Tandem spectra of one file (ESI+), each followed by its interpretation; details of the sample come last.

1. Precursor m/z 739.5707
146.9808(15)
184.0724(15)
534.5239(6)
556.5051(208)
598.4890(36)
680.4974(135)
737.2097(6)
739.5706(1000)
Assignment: C40H81N2NaO6P+; most likely C40H81N2O6P as [M+Na]+. No structure assigned. Class: Sphingolipids. RT 347 s.
Annotated peaks: 146.9808 C2H5NaO4P+ | 680.4974 C37H72NNaO6P+ (loss of C3H9N) | 739.5706 C40H81N2NaO6P+ precursor

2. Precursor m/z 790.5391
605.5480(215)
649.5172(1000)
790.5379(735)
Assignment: Ion formula probably C45H77NO8P+. Class: Glycerophospholipids. RT 386 s.
Annotated peaks: 605.5480 C39H73O4+ | 649.5172 C43H69O4+ | 790.5379 C45H77NO8P+ precursor

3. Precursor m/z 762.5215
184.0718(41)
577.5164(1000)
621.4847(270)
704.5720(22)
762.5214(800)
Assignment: Ion formula probably C40H77NO10P+. A better scan would help confirm this. RT 350 s.
Annotated peaks: 184.0718 C5H15NO4P+ | 577.5164 C37H69O4+ | 621.4847 C34H70O7P+ | 762.5214 C40H77NO10P+ precursor

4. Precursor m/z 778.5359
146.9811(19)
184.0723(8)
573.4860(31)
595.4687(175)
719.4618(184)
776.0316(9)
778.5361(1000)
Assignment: Ion formula probably C42H78NNaO8P+. Class: Glycerophospholipids. RT 361 s.
Annotated peaks: 146.9811 C2H5NaO4P+ | 719.4618 C39H69NaO8P+ (loss of C3H9N) | 778.5361 C42H78NNaO8P+ precursor

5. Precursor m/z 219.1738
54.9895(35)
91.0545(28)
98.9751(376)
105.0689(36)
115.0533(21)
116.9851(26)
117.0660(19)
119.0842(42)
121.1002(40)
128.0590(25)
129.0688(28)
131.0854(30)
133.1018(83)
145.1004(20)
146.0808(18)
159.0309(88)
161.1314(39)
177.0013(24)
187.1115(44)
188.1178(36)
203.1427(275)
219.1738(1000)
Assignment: Composition C15H23O+; not identified further. RT 341 s.

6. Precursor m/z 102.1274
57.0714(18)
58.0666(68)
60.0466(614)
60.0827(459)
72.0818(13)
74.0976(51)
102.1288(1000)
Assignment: Ion formula probably C6H16N+. RT 400 s.

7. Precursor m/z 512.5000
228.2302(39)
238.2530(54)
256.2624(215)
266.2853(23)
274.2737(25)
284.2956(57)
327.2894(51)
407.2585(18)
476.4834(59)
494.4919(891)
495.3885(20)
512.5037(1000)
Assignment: Probably Cer 32:0;O2, C32H65NO3, as [M+H]+. RT 388 s.
Annotated peaks: 228.2302 C14H30NO+ | 238.2530 C16H32N+ | 256.2624 C16H34NO+ | 284.2956 C18H38NO+ | 327.2894 C20H39O3+ | 476.4834 C32H62NO+ (loss of 2 H2O) | 494.4919 C32H64NO2+ (loss of H2O) | 512.5037 C32H66NO3+ precursor

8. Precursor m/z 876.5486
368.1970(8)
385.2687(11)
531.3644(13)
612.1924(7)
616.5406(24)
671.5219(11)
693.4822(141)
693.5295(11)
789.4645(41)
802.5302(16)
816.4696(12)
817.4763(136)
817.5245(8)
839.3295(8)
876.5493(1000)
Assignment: C50H80NNaO8P+; most likely C50H80NO8P as [M+Na]+. No structure assigned. Class: Glycerophospholipids. A better scan would help confirm this. RT 348 s.
Annotated peaks: 789.4645 C45H69NNaO7P+• | 817.4763 C47H71NaO8P+ (loss of C3H9N) | 876.5493 C50H80NNaO8P+ precursor

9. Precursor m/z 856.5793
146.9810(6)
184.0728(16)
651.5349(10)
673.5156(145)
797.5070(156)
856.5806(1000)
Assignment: C48H84NNaO8P+; most likely C48H84NO8P as [M+Na]+. No structure assigned. Class: Glycerophospholipids. RT 397 s.
Annotated peaks: 797.5070 C45H75NaO8P+ (loss of C3H9N) | 856.5806 C48H84NNaO8P+ precursor

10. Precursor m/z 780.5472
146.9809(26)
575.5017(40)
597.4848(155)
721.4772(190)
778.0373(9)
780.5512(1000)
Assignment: C42H80NNaO8P+; most likely C42H80NO8P as [M+Na]+. No structure assigned. Class: Glycerophospholipids. RT 384 s.
Annotated peaks: 146.9809 C2H5NaO4P+ | 721.4772 C39H71NaO8P+ (loss of C3H9N) | 780.5512 C42H80NNaO8P+ precursor

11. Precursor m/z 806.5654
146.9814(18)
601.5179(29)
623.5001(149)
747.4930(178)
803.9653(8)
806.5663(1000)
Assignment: Ion formula probably C46H81NO8P+. Class: Glycerophospholipids. RT 396 s.
Annotated peaks: 601.5179 C39H69O4+ | 747.4930 C43H72O8P+ (loss of C3H9N) | 806.5663 C46H81NO8P+ precursor

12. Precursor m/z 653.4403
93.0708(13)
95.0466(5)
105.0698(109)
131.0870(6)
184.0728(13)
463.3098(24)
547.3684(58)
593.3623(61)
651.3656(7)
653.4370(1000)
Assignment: Ion formula probably C40H61O7+. This ion alone may not settle the call. RT 345 s.

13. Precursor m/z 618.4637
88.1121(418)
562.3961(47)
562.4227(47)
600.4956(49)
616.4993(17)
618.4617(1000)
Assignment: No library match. No confident formula. Mass differences fit C4H8 to 562.3961. Fragments with one fitting formula: 88.1121 C5H14N+. RT 345 s.

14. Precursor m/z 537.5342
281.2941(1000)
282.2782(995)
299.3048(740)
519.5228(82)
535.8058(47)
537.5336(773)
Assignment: [M+H]+ of C34H68N2O2; a weak lead is N-[2-(hexadecanoylamino)ethyl]hexadecanamide, CCCCCCCCCCCCCCCC(=O)NCCNC(=O)CCCCCCCCCCCCCCC or something close to it. Class: Fatty Acyls. RT 426 s.
Candidates for C34H68N2O2 [M+H]+, with the chance of each: 45% N-[2-(hexadecanoylamino)ethyl]hexadecanamide, CCCCCCCCCCCCCCCC(=O)NCCNC(=O)CCCCCCCCCCCCCCC | 3% 2-hexyl-N-[2-(2-hexyldecanoylamino)ethyl]decanamide, CCCCCCCCC(CCCCCC)C(=O)NCCNC(=O)C(CCCCCC)CCCCCCCC | 52% other
Annotated peaks: 281.2941 C18H37N2+ | 282.2782 C18H36NO+ | 299.3048 C18H39N2O+ | 519.5228 C34H67N2O+ (loss of H2O) | 537.5336 C34H69N2O2+ precursor

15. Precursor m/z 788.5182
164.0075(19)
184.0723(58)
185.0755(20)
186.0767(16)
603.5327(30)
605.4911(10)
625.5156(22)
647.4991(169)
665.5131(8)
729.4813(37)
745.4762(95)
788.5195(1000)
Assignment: Ion formula probably C43H76NNaO8P+. RT 395 s.
Annotated peaks: 164.0075 C2H8NNaO4P+ | 745.4762 C41H71NaO8P+ (loss of C2H5N) | 788.5195 C43H76NNaO8P+ precursor

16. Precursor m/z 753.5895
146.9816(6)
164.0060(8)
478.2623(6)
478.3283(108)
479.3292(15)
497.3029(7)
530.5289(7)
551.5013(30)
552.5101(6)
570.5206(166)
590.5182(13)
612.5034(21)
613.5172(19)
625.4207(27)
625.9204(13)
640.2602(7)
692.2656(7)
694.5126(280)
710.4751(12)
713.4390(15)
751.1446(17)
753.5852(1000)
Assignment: C41H83N2NaO6P+; most likely C41H83N2O6P as [M+Na]+. No structure assigned. Class: Sphingolipids. RT 399 s.
Annotated peaks: 612.5034 C34H72NNaO4P+ | 694.5126 C38H74NNaO6P+ (loss of C3H9N) | 753.5852 C41H83N2NaO6P+ precursor

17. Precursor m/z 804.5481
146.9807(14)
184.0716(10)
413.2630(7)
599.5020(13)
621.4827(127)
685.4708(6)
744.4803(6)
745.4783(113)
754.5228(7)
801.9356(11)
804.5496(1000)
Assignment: C44H80NNaO8P+; most likely C44H80NO8P as [M+Na]+. No structure assigned. Class: Glycerophospholipids. RT 366 s.
Annotated peaks: 146.9807 C2H5NaO4P+ | 745.4783 C41H71NaO8P+ (loss of C3H9N) | 804.5496 C44H80NNaO8P+ precursor

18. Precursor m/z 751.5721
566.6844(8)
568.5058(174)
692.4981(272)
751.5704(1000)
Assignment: C41H81N2NaO6P+; most likely C41H81N2O6P as [M+Na]+. No structure assigned. Class: Sphingolipids. RT 365 s.
Annotated peaks: 692.4981 C38H72NNaO6P+ (loss of C3H9N) | 751.5704 C41H81N2NaO6P+ precursor

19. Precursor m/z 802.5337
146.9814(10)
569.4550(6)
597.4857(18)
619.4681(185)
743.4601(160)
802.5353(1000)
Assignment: Probably PC 36:5, C44H78NO8P, as [M+Na]+. RT 348 s.
Annotated peaks: 146.9814 C2H5NaO4P+ | 743.4601 C41H69NaO8P+ (loss of C3H9N) | 802.5353 C44H78NNaO8P+ precursor

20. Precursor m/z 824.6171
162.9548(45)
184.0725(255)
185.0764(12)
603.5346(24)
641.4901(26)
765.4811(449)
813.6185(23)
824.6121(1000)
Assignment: Composition C47H87NO8P+; not identified further. A better scan would help confirm this. RT 422 s.

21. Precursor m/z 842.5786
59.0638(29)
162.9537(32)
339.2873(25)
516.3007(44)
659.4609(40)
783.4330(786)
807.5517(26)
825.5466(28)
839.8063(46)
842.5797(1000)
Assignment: Ion formula probably C50H76N5O6+. This ion alone may not settle the call. RT 343 s.

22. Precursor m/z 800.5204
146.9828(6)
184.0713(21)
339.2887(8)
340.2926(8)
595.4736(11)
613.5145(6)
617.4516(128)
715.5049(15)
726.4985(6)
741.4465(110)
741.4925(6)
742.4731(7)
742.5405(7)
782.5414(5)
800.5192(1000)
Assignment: Tentatively the lipid PC 36:6 (C44H76NO8P, [M+Na]+). RT 333 s.
Annotated peaks: 146.9828 C4H4O4P+ | 339.2887 C21H39O3+ | 741.4465 C41H67NaO8P+ (loss of C3H9N) | 800.5192 C44H76NNaO8P+ precursor

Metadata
Source: Homo sapiens
Sample: strain: Huh7 Lok cell line; material: cells; medium: delipidated serum DMEM; treatment: oleic acid; dose: 200 uM; method: QTOF positive mode; genotype: non-target control; time: 24 h
Project: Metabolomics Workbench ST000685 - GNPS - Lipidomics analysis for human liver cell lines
Tags: Metabolomics Workbench, ST000685, MS analysis
